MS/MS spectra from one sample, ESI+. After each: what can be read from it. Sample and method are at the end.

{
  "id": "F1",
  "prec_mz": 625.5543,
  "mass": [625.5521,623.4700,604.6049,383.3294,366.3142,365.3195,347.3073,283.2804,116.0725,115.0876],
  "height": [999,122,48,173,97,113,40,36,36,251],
  "assignment": ["C37H73N2O5+ (precursor)","","","C22H43N2O3+","","C22H41N2O2+","","","C5H10NO2+","C5H11N2O+"]
}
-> Likely NAOrn 15:0/17:0, CCCCCCCCCCCCCCC(=O)OC(CCCCCCCC)CCCCCCCC(=O)NC(CCCN)C(=O)O or a close isomer (C37H72N2O5, [M+H]+). Class: Carboxylic acids and derivatives. Observed at 738 s.
Possible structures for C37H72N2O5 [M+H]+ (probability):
Ornithine-containing lipid, CC(C)CCCCCCCCCCCC(=O)OC(CCCCCCCCCCCC(C)C)CC(=O)NC(CCCN)C(=O)O: 0.30
NAOrn 15:0/17:0, CCCCCCCCCCCCCCC(=O)OC(CCCCCCCC)CCCCCCCC(=O)NC(CCCN)C(=O)O: 0.13
5-amino-2-(9-decanoyloxydocosanoylamino)pentanoic acid, CCCCCCCCCCCCCC(CCCCCCCC(=O)NC(CCCN)C(=O)O)OC(=O)CCCCCCCCC: 0.05
5-amino-2-(9-dodecanoyloxyicosanoylamino)pentanoic acid, CCCCCCCCCCCC(=O)OC(CCCCCCCCCCC)CCCCCCCC(=O)NC(CCCN)C(=O)O: 0.04
5-amino-2-(9-undecanoyloxyhenicosanoylamino)pentanoic acid, CCCCCCCCCCCCC(CCCCCCCC(=O)NC(CCCN)C(=O)O)OC(=O)CCCCCCCCCC: 0.03
other: 0.45

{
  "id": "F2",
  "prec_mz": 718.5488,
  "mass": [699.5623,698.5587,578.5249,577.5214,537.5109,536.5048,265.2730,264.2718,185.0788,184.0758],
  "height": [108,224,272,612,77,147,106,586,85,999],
  "assignment": ["","","","C37H69O4+ (loss of C2H8NO4P)","C38H65O+ (loss of CH12NO7P)","","","C18H34N+","",""]
}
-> Best ion formula, uncertain: C39H77NO8P+. A better scan would help confirm this. Observed at 740 s.

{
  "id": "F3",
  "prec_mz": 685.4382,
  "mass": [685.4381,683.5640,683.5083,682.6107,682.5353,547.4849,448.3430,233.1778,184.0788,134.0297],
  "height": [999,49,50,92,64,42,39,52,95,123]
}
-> Composition C42H63NaO4P+; not identified further. This ion alone may not settle the call. Observed at 741 s.

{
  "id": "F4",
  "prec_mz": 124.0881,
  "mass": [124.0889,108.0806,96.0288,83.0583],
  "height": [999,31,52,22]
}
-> Best ion formula, uncertain: C6H10N3+. A better scan would help confirm this. Observed at 743 s.

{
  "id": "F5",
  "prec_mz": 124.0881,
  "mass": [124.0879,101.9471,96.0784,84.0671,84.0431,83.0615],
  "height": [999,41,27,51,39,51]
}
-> Best ion formula, uncertain: C6H10N3+. Observed at 746 s.

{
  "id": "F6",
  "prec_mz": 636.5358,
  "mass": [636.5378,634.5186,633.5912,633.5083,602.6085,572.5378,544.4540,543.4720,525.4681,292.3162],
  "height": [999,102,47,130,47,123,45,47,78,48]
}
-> Best ion formula, uncertain: C39H71O6+. The selected precursor is its M+1 isotope peak. Observed at 751 s.

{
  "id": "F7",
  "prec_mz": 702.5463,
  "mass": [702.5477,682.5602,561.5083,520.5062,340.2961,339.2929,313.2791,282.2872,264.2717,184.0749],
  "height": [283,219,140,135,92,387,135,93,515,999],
  "assignment": ["C39H77NO7P+ (precursor)","","","","","C21H39O3+","","","C18H34N+","C5H15NO4P+"]
}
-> Best ion formula, uncertain: C39H77NO7P+. A better scan would help confirm this. Observed at 755 s.

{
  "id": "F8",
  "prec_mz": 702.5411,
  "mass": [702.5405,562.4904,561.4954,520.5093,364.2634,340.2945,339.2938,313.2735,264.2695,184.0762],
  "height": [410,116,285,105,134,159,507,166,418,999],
  "assignment": ["","C35H64NO4+ (loss of C4H13O3P)","C36H65O4+ (loss of C3H12NO3P)","","","","C21H39O3+","C19H37O3+","C18H34N+",""]
}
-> Best ion formula, uncertain: C39H77NO7P+. Class: Glycerophospholipids. Observed at 756 s.

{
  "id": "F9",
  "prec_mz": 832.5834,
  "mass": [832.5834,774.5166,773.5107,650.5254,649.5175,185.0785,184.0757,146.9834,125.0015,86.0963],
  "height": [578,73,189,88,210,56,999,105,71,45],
  "assignment": ["C46H84NNaO8P+ (precursor)","","C43H75NaO8P+ (loss of C3H9N)","","","","","C2H5NaO4P+","","C5H12N+"]
}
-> Best ion formula, uncertain: C46H84NNaO8P+. Class: Glycerophospholipids. Observed at 763 s.

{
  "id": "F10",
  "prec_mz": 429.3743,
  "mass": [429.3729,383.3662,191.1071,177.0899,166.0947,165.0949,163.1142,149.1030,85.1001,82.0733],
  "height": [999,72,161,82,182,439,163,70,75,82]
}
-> Best ion formula, uncertain: C29H49O2+. Observed at 765 s.

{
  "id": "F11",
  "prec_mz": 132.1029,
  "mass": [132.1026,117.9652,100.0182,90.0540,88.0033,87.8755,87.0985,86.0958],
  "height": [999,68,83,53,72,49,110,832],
  "assignment": ["C6H14NO2+ (precursor)","","","C3H8NO2+ (loss of C3H6)","","","","C5H12N+ (loss of CH2O2)"]
}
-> Ion C6H14NO2+, likely [M+H]+ of C6H13NO2; structure open. A better scan would help confirm this. Observed at 770 s.
Possible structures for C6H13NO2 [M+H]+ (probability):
Leucine, CC(C)CC(N)C(=O)O: 0.43
Isoleucine, CCC(C)C(N)C(=O)O: 0.06
other: 0.51

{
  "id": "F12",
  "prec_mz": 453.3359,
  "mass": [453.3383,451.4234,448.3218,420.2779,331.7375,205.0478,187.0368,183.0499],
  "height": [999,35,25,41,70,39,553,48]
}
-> Best ion formula, uncertain: C30H45O3+. A better scan would help confirm this. Observed at 773 s.

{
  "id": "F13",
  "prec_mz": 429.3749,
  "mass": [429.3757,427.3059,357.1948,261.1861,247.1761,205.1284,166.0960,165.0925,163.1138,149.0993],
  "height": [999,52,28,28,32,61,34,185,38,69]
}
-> Composition C29H49O2+; not identified further. A better scan would help confirm this. Observed at 774 s.

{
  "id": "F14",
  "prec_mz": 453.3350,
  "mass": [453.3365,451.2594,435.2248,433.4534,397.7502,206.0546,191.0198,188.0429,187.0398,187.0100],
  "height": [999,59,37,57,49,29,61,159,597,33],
  "assignment": ["C30H45O3+ (precursor)","","","","","","","","C11H7O3+",""]
}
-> Best ion formula, uncertain: C30H45O3+. A better scan would help confirm this. Observed at 774 s.

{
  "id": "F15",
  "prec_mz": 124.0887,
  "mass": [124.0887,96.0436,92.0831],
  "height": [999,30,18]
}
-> Best ion formula, uncertain: C6H10N3+. A better scan would help confirm this. Observed at 776 s.

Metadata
Species: Mus musculus
Acquired on: maXis
Study design: Fecal metabolomics of mice on high-fat or normal chow diet across NAFLD, NASH and HCC models, including knockouts of immune genes (Iga, Cd8a, Rag1) and antibiotic treatment. The design compares immune-deficient mice with wild-type controls and diets.
Sample metadata: extract: ethanol-water (9:1); treatment: high-fat diet; health: NASH, HCC, CD8KO; method: reverse phase C18, ESI positive, maXis Impact HD; material: feces; strain: C57Bl/6; time: 11 months; genotype: Cd8a knockout; antibiotics: none
Study: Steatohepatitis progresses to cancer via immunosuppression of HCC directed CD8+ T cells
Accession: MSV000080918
